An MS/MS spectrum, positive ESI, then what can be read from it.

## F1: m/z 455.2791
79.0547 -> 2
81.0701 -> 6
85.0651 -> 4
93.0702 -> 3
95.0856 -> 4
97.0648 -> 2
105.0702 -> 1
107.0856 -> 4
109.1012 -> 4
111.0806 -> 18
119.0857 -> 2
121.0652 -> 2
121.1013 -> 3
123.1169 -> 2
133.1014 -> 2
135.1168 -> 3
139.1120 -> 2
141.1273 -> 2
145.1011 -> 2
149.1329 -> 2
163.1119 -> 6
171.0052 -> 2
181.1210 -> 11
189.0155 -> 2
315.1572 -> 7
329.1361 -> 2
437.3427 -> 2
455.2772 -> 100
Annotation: Tentative composition C26H40NaO5+. This ion alone may not settle the call. Retention time: 459 s.

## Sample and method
Source given for the study: Homo sapiens
Instrument: Q Exactive
Material: surface swab
Setting: house
Extract: ethanol
Dataset: Homechem LCMS data
